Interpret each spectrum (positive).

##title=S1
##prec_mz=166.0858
- 84.9607	4
- 103.0582	4
- 120.0801	93 C8H10N+ phenylalanine immonium
- 121.0819	14
- 131.0450	3
- 131.9706	3
- 138.9901	4
- 143.9967	3
- 148.9338	5
- 149.0630	5
- 149.0784	4
- 166.0871	100 C9H12NO2+ (precursor)
ID: [M+H]+ of C9H11NO2, probably Phenylalanine, NC(Cc1ccccc1)C(=O)O. This scan alone may not settle the call. (p = 0.78). Observed at 0.8 min.
Possible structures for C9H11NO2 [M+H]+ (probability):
  0.78 Phenylalanine, NC(Cc1ccccc1)C(=O)O
  0.22 other

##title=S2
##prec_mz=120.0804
- 93.0703	13 C7H9+ loss of HCN
- 96.9421	10
- 120.0807	100 C8H10N+ (precursor)
ID: Ion formula C8H10N+; adduct and structure open. This scan alone may not settle the call. (p = 0.93). Observed at 0.8 min.

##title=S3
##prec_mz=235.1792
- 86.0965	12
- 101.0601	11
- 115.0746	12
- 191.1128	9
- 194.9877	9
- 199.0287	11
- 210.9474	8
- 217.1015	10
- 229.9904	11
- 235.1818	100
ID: Tentative composition C14H23N2O+. This scan alone may not settle the call. Observed at 0.8 min.

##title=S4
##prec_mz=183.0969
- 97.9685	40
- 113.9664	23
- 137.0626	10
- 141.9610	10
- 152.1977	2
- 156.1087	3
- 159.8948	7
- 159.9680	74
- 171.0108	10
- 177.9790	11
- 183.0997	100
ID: Reads as inorganic or metal-containing ion. (p = 0.80). Observed at 1.4 min.

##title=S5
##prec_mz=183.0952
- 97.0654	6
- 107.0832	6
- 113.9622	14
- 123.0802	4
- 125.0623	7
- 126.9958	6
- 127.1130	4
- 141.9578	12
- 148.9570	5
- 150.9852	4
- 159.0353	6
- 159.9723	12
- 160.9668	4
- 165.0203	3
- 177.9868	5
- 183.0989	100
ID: Reads as inorganic or metal-containing ion. This scan alone may not settle the call. (p = 0.76). Observed at 1.7 min.

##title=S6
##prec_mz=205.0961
- 146.0586	16 C9H8NO+ loss of C2H5NO
- 159.0095	5
- 170.0594	7 C11H8NO+ loss of H2O + NH3
- 182.9935	5
- 186.1151	6
- 186.9535	6
- 188.0282	7
- 188.0693	100 C11H10NO2+ loss of NH3
- 189.0486	3
- 189.0719	25
- 205.0952	27 C11H13N2O2+ (precursor)
ID: Tentatively Tryptophan, NC(Cc1c[nH]c2ccccc12)C(=O)O or a related isomer (C11H12N2O2, [M+H]+). This scan alone may not settle the call. (p = 0.68). Observed at 1.8 min.
Possible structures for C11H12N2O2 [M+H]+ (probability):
  0.41 Tryptophan, NC(Cc1c[nH]c2ccccc12)C(=O)O
  0.59 other

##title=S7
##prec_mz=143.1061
- 101.0644	10
- 107.0877	4
- 125.0962	36 C8H13O+ loss of H2O
- 136.9478	8
- 143.1063	100 C8H15O2+ (precursor)
ID: Likely formula C8H14O2 ([M+H]+, ion C8H15O2+). (p = 0.89). Observed at 1.8 min.
Possible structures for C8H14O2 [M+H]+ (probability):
  0.30 gamma-Octanolactone, CCCCC1CCC(=O)O1
  0.23 CCCC1CCCC(=O)O1
  0.06 5,6,6-trimethyloxan-3-one, CC1CC(=O)COC1(C)C
  0.41 other

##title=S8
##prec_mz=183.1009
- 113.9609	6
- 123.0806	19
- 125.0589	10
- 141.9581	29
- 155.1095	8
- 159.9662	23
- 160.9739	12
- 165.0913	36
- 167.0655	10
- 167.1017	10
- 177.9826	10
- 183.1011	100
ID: Likely formula C10H14O3 ([M+H]+, ion C10H15O3+). Observed at 2.2 min.

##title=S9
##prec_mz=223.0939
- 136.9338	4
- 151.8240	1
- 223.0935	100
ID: Tentative composition C10H16NaO4+. This scan alone may not settle the call. Observed at 2.2 min.

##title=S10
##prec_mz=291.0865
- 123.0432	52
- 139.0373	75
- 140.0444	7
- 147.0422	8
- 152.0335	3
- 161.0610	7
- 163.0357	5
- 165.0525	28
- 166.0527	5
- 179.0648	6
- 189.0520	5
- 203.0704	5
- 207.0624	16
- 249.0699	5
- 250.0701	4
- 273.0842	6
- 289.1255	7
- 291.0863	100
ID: Ion formula C15H15O6+; adduct and structure open. This scan alone may not settle the call. Observed at 2.3 min.

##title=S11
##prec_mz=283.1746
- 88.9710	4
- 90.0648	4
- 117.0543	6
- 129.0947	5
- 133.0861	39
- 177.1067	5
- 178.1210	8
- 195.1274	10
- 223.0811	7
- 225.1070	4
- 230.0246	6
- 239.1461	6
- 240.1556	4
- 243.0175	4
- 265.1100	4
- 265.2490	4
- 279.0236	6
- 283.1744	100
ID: Ion formula C12H27O7+; adduct and structure open. This scan alone may not settle the call. Observed at 2.3 min.

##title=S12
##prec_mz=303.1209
- 115.0805	11
- 137.0592	100 C8H9O2+
- 138.0621	25
- 139.0365	11
- 155.0668	8
- 155.0833	10
- 179.0769	10
- 181.0723	13
- 187.0331	9
- 214.0888	10
- 242.0936	9
- 247.0922	11
- 248.1733	9
- 249.1136	11 C14H17O4+ loss of C3H2O
- 267.1527	8
- 274.0156	10
- 283.1497	9
- 285.1184	10
ID: Likely formula C17H18O5 ([M+H]+, ion C17H19O5+). This scan alone may not settle the call. (p = 0.79). Observed at 2.4 min.
Possible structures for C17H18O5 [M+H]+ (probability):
  0.10 1,3-bis(4-hydroxy-2-methoxyphenyl)propan-1-one, COc1cc(O)ccc1CCC(=O)c1ccc(O)cc1OC
  0.03 1,3-bis(2-hydroxy-4-methoxyphenyl)propan-1-one, COc1ccc(CCC(=O)c2ccc(OC)cc2O)c(O)c1
  0.03 COc1ccc(CCC(=O)c2c(O)cc(C)cc2O)cc1O
  0.84 other

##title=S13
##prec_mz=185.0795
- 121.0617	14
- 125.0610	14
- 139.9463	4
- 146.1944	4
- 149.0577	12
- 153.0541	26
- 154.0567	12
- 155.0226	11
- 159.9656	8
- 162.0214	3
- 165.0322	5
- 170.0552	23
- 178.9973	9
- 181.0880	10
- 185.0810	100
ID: Ion formula C9H13O4+; adduct and structure open. This scan alone may not settle the call. Observed at 2.4 min.

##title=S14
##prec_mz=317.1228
- 167.0700	14 C9H11O3+
- 178.0590	27
- 179.0323	10
- 179.0671	10
- 181.0934	14
- 189.0520	12
- 194.0553	38
- 197.0781	51
- 209.0804	100 C11H13O4+
- 222.0844	11
- 227.0924	33 C11H15O5+ loss of C3H6O3
- 232.0822	12
- 251.0929	24 C13H15O5+ loss of CH6O3
- 263.0865	32
- 269.0984	12
- 281.1022	69 C14H17O6+ loss of 2 H2O
- 282.1092	20 C14H18O6+•
- 317.1227	23 C14H21O8+ (precursor)
ID: Likely formula C14H20O8 ([M+H]+, ion C14H21O8+). (p = 0.71). Observed at 2.5 min.

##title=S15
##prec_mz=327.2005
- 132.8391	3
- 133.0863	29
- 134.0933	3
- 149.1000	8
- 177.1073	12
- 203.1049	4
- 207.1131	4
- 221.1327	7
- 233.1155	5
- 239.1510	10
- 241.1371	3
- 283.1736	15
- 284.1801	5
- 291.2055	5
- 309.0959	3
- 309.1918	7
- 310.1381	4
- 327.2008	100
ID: Ion formula C14H31O8+; adduct and structure open. This scan alone may not settle the call. Observed at 2.5 min.

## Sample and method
Organism: Homo sapiens
MS platform: maXis
Preparation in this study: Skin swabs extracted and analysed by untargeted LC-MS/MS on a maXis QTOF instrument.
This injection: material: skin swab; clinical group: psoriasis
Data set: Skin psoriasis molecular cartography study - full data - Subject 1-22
